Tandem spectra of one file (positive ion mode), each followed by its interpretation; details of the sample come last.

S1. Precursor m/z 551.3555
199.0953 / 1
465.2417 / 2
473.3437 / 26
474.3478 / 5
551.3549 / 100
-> Best ion formula, uncertain: C29H52NaO8+. RT = 503 s

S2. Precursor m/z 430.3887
311.2940 / 100 (C20H39O2+ loss of C5H13NO2)
312.2973 / 22
324.3250 / 12 (C21H42NO+ loss of C4H10O3)
325.3303 / 15
326.3312 / 4
430.3872 / 9 (C25H52NO4+ precursor)
-> [M]+ of C25H52NO4; a weak lead is bis(2-hydroxyethyl)-methyl-(2-octadecanoyloxyethyl)azanium, CCCCCCCCCCCCCCCCCC(=O)OCC[N+](C)(CCO)CCO or something close to it. Estimated probability 0.60. RT = 509 s.
Structure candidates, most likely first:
bis(2-hydroxyethyl)-methyl-(2-octadecanoyloxyethyl)azanium, CCCCCCCCCCCCCCCCCC(=O)OCC[N+](C)(CCO)CCO as [M]+: 0.60
2-(2-prop-2-enoxyethoxy)ethyl octadecanoate, C=CCOCCOCCOC(=O)CCCCCCCCCCCCCCCCC as [M+NH4]+: 0.04
2-[2-[2-(methylamino)ethoxy]ethoxy]ethyl octadecanoate, CCCCCCCCCCCCCCCCCC(=O)OCCOCCOCCNC as [M+H]+: 0.03
none of these: 0.33

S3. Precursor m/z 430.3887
311.2939 / 100 (C20H39O2+ loss of C5H13NO2)
312.2968 / 25
324.3252 / 13 (C21H42NO+ loss of C4H10O3)
325.3298 / 18
326.3298 / 4
430.3883 / 9 (C25H52NO4+ precursor)
-> [M]+ of C25H52NO4; a weak lead is bis(2-hydroxyethyl)-methyl-(2-octadecanoyloxyethyl)azanium, CCCCCCCCCCCCCCCCCC(=O)OCC[N+](C)(CCO)CCO or something close to it. Estimated probability 0.60. RT = 511 s.
Structure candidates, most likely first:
bis(2-hydroxyethyl)-methyl-(2-octadecanoyloxyethyl)azanium, CCCCCCCCCCCCCCCCCC(=O)OCC[N+](C)(CCO)CCO as [M]+: 0.60
2-(2-prop-2-enoxyethoxy)ethyl octadecanoate, C=CCOCCOCCOC(=O)CCCCCCCCCCCCCCCCC as [M+NH4]+: 0.04
2-[2-[2-(methylamino)ethoxy]ethoxy]ethyl octadecanoate, CCCCCCCCCCCCCCCCCC(=O)OCCOCCOCCNC as [M+H]+: 0.03
none of these: 0.33

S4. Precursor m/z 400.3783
311.2939 / 100 (C20H39O2+ loss of C4H11NO)
312.2971 / 25
313.2997 / 5
341.3033 / 5 (C21H41O3+ loss of C3H9N)
400.3763 / 16 (C24H50NO3+ precursor)
-> [M]+ of C24H50NO3; a weak lead is 2-hydroxyethyl-dimethyl-(2-octadecanoyloxyethyl)azanium, CCCCCCCCCCCCCCCCCC(=O)OCC[N+](C)(C)CCO or something close to it. Estimated probability 0.59. RT = 518 s.
Structure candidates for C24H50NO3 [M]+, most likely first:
2-hydroxyethyl-dimethyl-(2-octadecanoyloxyethyl)azanium, CCCCCCCCCCCCCCCCCC(=O)OCC[N+](C)(C)CCO: 0.59
none of these: 0.41

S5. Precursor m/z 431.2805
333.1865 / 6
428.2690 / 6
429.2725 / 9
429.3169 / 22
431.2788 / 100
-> Ion formula C26H39O5+; adduct and structure open. This scan alone may not settle the call. RT = 533 s

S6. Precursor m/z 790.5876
111.1151 / 7 (C8H15+)
117.0927 / 11 (C6H13O2+)
127.1510 / 8
133.0855 / 100 (C6H13O3+)
134.0879 / 11
161.1175 / 7 (C8H17O3+)
177.1124 / 88
178.1172 / 10
183.2104 / 28 (C13H27+)
221.1373 / 23 (C10H21O5+)
227.2366 / 7 (C15H31O+)
228.2408 / 7
265.1640 / 15 (C12H25O6+)
271.2640 / 14 (C17H35O2+)
272.2654 / 7
309.1942 / 14
315.2884 / 15 (C19H39O3+)
353.2128 / 7
591.3556 / 10 (C26H55O14+ loss of C13H29N)
773.5583 / 26 (C39H81O14+ loss of NH3)
774.5612 / 13
790.5900 / 65 (C39H84NO14+ precursor)
-> Best ion formula, uncertain: C39H84NO14+. Estimated probability 0.67. RT = 534 s.
Structure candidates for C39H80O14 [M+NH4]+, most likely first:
CCCCCCCCCCCCCOCCOCCOCCOCCOCCOCCOCCOCCOCCOCCOCCOCCOCCO: 0.22
CC(C)CCCCCCCCCCOCCOCCOCCOCCOCCOCCOCCOCCOCCOCCOCCOCCOCCO: 0.04
none of these: 0.74

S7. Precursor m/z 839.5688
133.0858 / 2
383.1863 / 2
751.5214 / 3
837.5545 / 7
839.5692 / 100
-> Best ion formula, uncertain: C41H84NaO15+. This scan alone may not settle the call. RT = 535 s

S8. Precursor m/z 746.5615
117.0900 / 8 (C6H13O2+)
131.0684 / 6 (C6H11O3+)
133.0856 / 100 (C6H13O3+)
134.0894 / 7
175.0986 / 7
177.1120 / 60
178.1135 / 5
183.2104 / 23 (C13H27+)
184.2145 / 6
221.1378 / 11 (C10H21O5+)
227.2361 / 7 (C15H31O+)
265.1655 / 10 (C12H25O6+)
271.2625 / 14 (C17H35O2+)
309.1917 / 6 (C14H29O7+)
315.2875 / 13 (C19H39O3+)
353.2155 / 8 (C16H33O8+)
383.1856 / 5
459.2750 / 5 (C20H43O11+)
547.3302 / 7 (C24H51O13+ loss of C13H29N)
729.5342 / 26 (C37H77O13+ loss of NH3)
730.5381 / 12
746.5605 / 46 (C37H80NO13+ precursor)
-> Best ion formula, uncertain: C37H80NO13+. Estimated probability 0.53. RT = 536 s.
Structure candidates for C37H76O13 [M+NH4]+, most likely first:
CCCCCCCCCCCCCOCCOCCOCCOCCOCCOCCOCCOCCOCCOCCOCCOCCO: 0.28
CC(C)CCCCCCCCCCOCCOCCOCCOCCOCCOCCOCCOCCOCCOCCOCCOCCO: 0.04
CCCCCCC(CCCCC)COCCOCCOCCOCCOCCOCCOCCOCCOCCOCCOCCOCCO: 0.03
none of these: 0.65

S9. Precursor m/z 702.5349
111.1156 / 5 (C8H15+)
117.0900 / 9 (C6H13O2+)
127.1490 / 6 (C9H19+)
131.0694 / 7 (C6H11O3+)
133.0859 / 100 (C6H13O3+)
134.0895 / 10
175.0966 / 9 (C8H15O4+)
177.1120 / 99
178.1151 / 13
183.2108 / 21 (C13H27+)
184.0729 / 5
221.1388 / 23 (C10H21O5+)
227.2361 / 17 (C15H31O+)
265.1635 / 8 (C12H25O6+)
271.2617 / 33 (C17H35O2+)
315.2876 / 18 (C19H39O3+)
415.2565 / 7 (C18H39O10+)
503.3065 / 16 (C22H47O12+ loss of C13H29N)
685.5084 / 31 (C35H73O12+ loss of NH3)
686.5145 / 12
687.5126 / 7
702.5351 / 49 (C35H76NO12+ precursor)
-> Likely formula C35H72O12 ([M+NH4]+, ion C35H76NO12+). Class: Organooxygen compounds. Estimated probability 0.80. RT = 536 s.
Structure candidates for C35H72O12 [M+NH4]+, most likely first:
CCCCCCCCCCCCCOCCOCCOCCOCCOCCOCCOCCOCCOCCOCCOCCO: 0.32
CC(C)CCCCCCCCCCOCCOCCOCCOCCOCCOCCOCCOCCOCCOCCOCCO: 0.04
none of these: 0.64

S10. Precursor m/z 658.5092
117.0903 / 12 (C6H13O2+)
131.0708 / 6 (C6H11O3+)
133.0858 / 100 (C6H13O3+)
134.0902 / 7
175.0971 / 9 (C8H15O4+)
177.1121 / 63
178.1150 / 5
183.2099 / 23 (C13H27+)
184.2132 / 7
221.1376 / 14 (C10H21O5+)
227.2352 / 10 (C15H31O+)
265.1626 / 13 (C12H25O6+)
271.2632 / 23 (C17H35O2+)
309.1904 / 6 (C14H29O7+)
315.2889 / 15 (C19H39O3+)
327.2034 / 5 (C14H31O8+)
371.2266 / 7 (C16H35O9+)
459.2791 / 18 (C20H43O11+ loss of C13H29N)
460.2817 / 6
641.4814 / 35 (C33H69O11+ loss of NH3)
642.4830 / 17
658.5064 / 28 (C33H72NO11+ precursor)
-> [M+NH4]+ of C33H68O11; a weak lead is C13-Alcohol-10-ethoxylate, CCCCCCCCCCCCCOCCOCCOCCOCCOCCOCCOCCOCCOCCOCCO or something close to it. Estimated probability 0.52. RT = 538 s.
Structure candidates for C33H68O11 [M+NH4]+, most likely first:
C13-Alcohol-10-ethoxylate, CCCCCCCCCCCCCOCCOCCOCCOCCOCCOCCOCCOCCOCCOCCO: 0.41
CC(C)CCCCCCCCCCOCCOCCOCCOCCOCCOCCOCCOCCOCCOCCO: 0.04
none of these: 0.55

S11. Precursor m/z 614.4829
117.0905 / 6 (C6H13O2+)
133.0865 / 100 (C6H13O3+)
134.0901 / 12
161.1149 / 8
175.0993 / 8
177.1116 / 81
178.1135 / 8
183.2108 / 17 (C13H27+)
221.1377 / 18 (C10H21O5+)
227.2369 / 11 (C15H31O+)
271.2629 / 19 (C17H35O2+)
309.1881 / 9
315.2867 / 13 (C19H39O3+)
316.2931 / 5
327.1988 / 12
371.2245 / 8 (C16H35O9+)
415.2546 / 20 (C18H39O10+ loss of C13H29N)
416.2560 / 11
597.4553 / 32 (C31H65O10+ loss of NH3)
598.4553 / 14 (C30H64NO10+ loss of CH4)
612.4363 / 6
614.4835 / 21 (C31H68NO10+ precursor)
-> [M+NH4]+ of C31H64O10; a weak lead is CCCCCCCCCCCCCOCCOCCOCCOCCOCCOCCOCCOCCOCCO or something close to it. Class: Organooxygen compounds. Estimated probability 0.50. RT = 539 s.
Structure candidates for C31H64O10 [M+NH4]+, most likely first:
CCCCCCCCCCCCCOCCOCCOCCOCCOCCOCCOCCOCCOCCO: 0.37
CC(C)CCCCCCCCCCOCCOCCOCCOCCOCCOCCOCCOCCOCCO: 0.06
CCCCCCCCCCC(C)COCCOCCOCCOCCOCCOCCOCCOCCOCCO: 0.04
none of these: 0.53

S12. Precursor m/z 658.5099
111.1162 / 5 (C8H15+)
117.0901 / 6 (C6H13O2+)
131.0702 / 5 (C6H11O3+)
133.0858 / 100 (C6H13O3+)
134.0905 / 5
175.0940 / 6
177.1116 / 61
178.1158 / 5
183.2110 / 33 (C13H27+)
221.1365 / 18 (C10H21O5+)
227.2378 / 7 (C15H31O+)
265.1615 / 11
271.2639 / 10 (C17H35O2+)
309.1893 / 8 (C14H29O7+)
315.2881 / 18 (C19H39O3+)
353.2159 / 8 (C16H33O8+)
415.2556 / 6 (C18H39O10+)
459.2792 / 21 (C20H43O11+ loss of C13H29N)
460.2794 / 5 (C19H42NO11+ loss of C14H30)
641.4860 / 24 (C33H69O11+ loss of NH3)
642.4814 / 10 (C32H68NO11+ loss of CH4)
658.5085 / 22 (C33H72NO11+ precursor)
-> [M+NH4]+ of C33H68O11; a weak lead is C13-Alcohol-10-ethoxylate, CCCCCCCCCCCCCOCCOCCOCCOCCOCCOCCOCCOCCOCCOCCO or something close to it. Class: Organooxygen compounds. Estimated probability 0.51. RT = 540 s.
Structure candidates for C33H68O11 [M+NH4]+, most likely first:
C13-Alcohol-10-ethoxylate, CCCCCCCCCCCCCOCCOCCOCCOCCOCCOCCOCCOCCOCCOCCO: 0.40
CC(C)CCCCCCCCCCOCCOCCOCCOCCOCCOCCOCCOCCOCCOCCO: 0.07
none of these: 0.53

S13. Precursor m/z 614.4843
111.1179 / 5 (C8H15+)
117.0918 / 7 (C6H13O2+)
127.1475 / 7 (C9H19+)
133.0861 / 100 (C6H13O3+)
134.0895 / 14
175.0956 / 5 (C8H15O4+)
177.1121 / 62
183.2107 / 24 (C13H27+)
184.2128 / 6
195.1223 / 5 (C8H19O5+)
221.1385 / 20 (C10H21O5+)
227.2354 / 5 (C15H31O+)
265.1619 / 7 (C12H25O6+)
271.2637 / 12 (C17H35O2+)
283.1750 / 5 (C12H27O7+)
315.2889 / 13 (C19H39O3+)
327.2019 / 6 (C14H31O8+)
415.2531 / 25 (C18H39O10+ loss of C13H29N)
416.2562 / 6
597.4569 / 27 (C31H65O10+ loss of NH3)
598.4605 / 13
614.4823 / 15 (C31H68NO10+ precursor)
-> [M+NH4]+ of C31H64O10; a weak lead is CCCCCCCCCCCCCOCCOCCOCCOCCOCCOCCOCCOCCOCCO or something close to it. Class: Organooxygen compounds. Estimated probability 0.51. RT = 542 s.
Structure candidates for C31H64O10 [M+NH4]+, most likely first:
CCCCCCCCCCCCCOCCOCCOCCOCCOCCOCCOCCOCCOCCO: 0.37
CC(C)CCCCCCCCCCOCCOCCOCCOCCOCCOCCOCCOCCOCCO: 0.06
CCCCCCCCCCC(C)COCCOCCOCCOCCOCCOCCOCCOCCOCCO: 0.04
none of these: 0.53

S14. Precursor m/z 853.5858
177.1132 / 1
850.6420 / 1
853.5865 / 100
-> Likely formula C42H86O15 ([M+Na]+, ion C42H86NaO15+). Another ion of the same compound would help confirm this. Estimated probability 0.83. RT = 558 s

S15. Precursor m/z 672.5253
103.0392 / 7 (C4H7O3+)
131.0690 / 9 (C6H11O3+)
133.0859 / 100 (C6H13O3+)
134.0898 / 7
141.1625 / 9 (C10H21+)
161.1175 / 8 (C8H17O3+)
177.1114 / 82
178.1171 / 6
197.2257 / 19 (C14H29+)
221.1390 / 23 (C10H21O5+)
222.1452 / 7
241.2523 / 9 (C16H33O+)
265.1660 / 15 (C12H25O6+)
283.1759 / 7 (C12H27O7+)
285.2776 / 21 (C18H37O2+)
286.2804 / 6
309.1919 / 8 (C14H29O7+)
329.3027 / 19 (C20H41O3+)
459.2796 / 12 (C20H43O11+)
655.4984 / 36 (C34H71O11+ loss of NH3)
656.5090 / 10
672.5253 / 31 (C34H74NO11+ precursor)
-> [M+NH4]+ of C34H70O11; a weak lead is CCCCCCCCCCCCCCOCCOCCOCCOCCOCCOCCOCCOCCOCCOCCO or something close to it. Estimated probability 0.52. RT = 566 s.
Structure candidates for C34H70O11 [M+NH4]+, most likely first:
CCCCCCCCCCCCCCOCCOCCOCCOCCOCCOCCOCCOCCOCCOCCO: 0.52
none of these: 0.48

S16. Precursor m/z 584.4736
113.1338 / 10 (C8H17+)
117.0901 / 15 (C6H13O2+)
133.0860 / 100 (C6H13O3+)
134.0880 / 8
155.1783 / 8 (C11H23+)
177.1122 / 97
178.1163 / 13
197.2265 / 20 (C14H29+)
221.1386 / 21 (C10H21O5+)
239.1498 / 8 (C10H23O6+)
241.2515 / 9 (C16H33O+)
265.1693 / 8
283.1740 / 9 (C12H27O7+)
285.2777 / 16 (C18H37O2+)
329.3055 / 12
371.2282 / 33 (C16H35O9+)
372.2276 / 7
501.3748 / 24
502.3780 / 27
567.4437 / 41 (C30H63O9+ loss of NH3)
568.4481 / 9
584.4700 / 13 (C30H66NO9+ precursor)
-> [M+NH4]+ of C30H62O9; a weak lead is CCCCCCCCCCCCCCOCCOCCOCCOCCOCCOCCOCCOCCO or something close to it. Estimated probability 0.51. RT = 570 s.
Structure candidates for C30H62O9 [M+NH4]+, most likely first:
CCCCCCCCCCCCCCOCCOCCOCCOCCOCCOCCOCCOCCO: 0.51
none of these: 0.49

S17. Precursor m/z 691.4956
133.0863 / 3 (C6H13O3+)
571.4208 / 3
572.4152 / 2
689.4603 / 2
691.4954 / 100 (C35H72NaO11+ precursor)
-> Likely formula C35H72O11 ([M+Na]+, ion C35H72NaO11+). This scan alone may not settle the call. Estimated probability 0.75. RT = 580 s.
Structure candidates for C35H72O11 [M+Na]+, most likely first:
CCCCCCCCCCCCCCCOCCOCCOCCOCCOCCOCCOCCOCCOCCOCCO: 0.32
CCCCCCCCCCCCCOCCOCCOCCOCCOCCOCCOCCOCCOCCOCCOCC: 0.06
CCCCCCCCCCCCOCC(C)OCC(C)OCC(C)OCCOCCOCCOCCOCCOCCOCCO: 0.03
none of these: 0.59

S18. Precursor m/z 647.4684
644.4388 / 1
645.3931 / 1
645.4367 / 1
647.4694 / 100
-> Ion formula C33H68NaO10+; adduct and structure open. Another ion of the same compound would help confirm this. RT = 583 s

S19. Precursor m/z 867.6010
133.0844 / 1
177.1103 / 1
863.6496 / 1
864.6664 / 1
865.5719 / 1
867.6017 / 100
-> Best ion formula, uncertain: C43H88NaO15+. This scan alone may not settle the call. RT = 587 s

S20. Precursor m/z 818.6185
117.0916 / 13 (C6H13O2+)
127.1476 / 8 (C9H19+)
131.0690 / 10 (C6H11O3+)
133.0860 / 98 (C6H13O3+)
134.0876 / 16
161.1172 / 10 (C8H17O3+)
175.0963 / 8 (C8H15O4+)
177.1118 / 100
178.1132 / 7
211.2415 / 21 (C15H31+)
221.1383 / 24 (C10H21O5+)
255.2674 / 12 (C17H35O+)
265.1640 / 14 (C12H25O6+)
283.1759 / 7 (C12H27O7+)
299.2946 / 23 (C19H39O2+)
309.1895 / 11 (C14H29O7+)
343.3177 / 18 (C21H43O3+)
353.2131 / 8
591.3571 / 7 (C26H55O14+)
801.5988 / 34 (C41H85O14+ loss of NH3)
802.5978 / 14
818.6189 / 89 (C41H88NO14+ precursor)
-> [M+NH4]+ of C41H84O14; a weak lead is CCCCCCCCCCCCCCCOCCOCCOCCOCCOCCOCCOCCOCCOCCOCCOCCOCCOCCO or something close to it. Estimated probability 0.51. RT = 588 s.
Structure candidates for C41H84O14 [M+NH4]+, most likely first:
CCCCCCCCCCCCCCCOCCOCCOCCOCCOCCOCCOCCOCCOCCOCCOCCOCCOCCO: 0.38
none of these: 0.62

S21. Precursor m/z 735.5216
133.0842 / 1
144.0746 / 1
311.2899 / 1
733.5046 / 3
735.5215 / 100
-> Ion formula C37H76NaO12+; adduct and structure open. Another ion of the same compound would help confirm this. RT = 589 s

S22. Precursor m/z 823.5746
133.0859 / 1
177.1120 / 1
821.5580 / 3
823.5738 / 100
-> Best ion formula, uncertain: C41H84NaO14+. Another ion of the same compound would help confirm this. RT = 590 s

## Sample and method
Source given for the study: Homo sapiens
Mass spectrometer: maXis
Health: no asthma
Material: child mattress dust
Dataset: Mattress Dust
Tags: asthma
Accession: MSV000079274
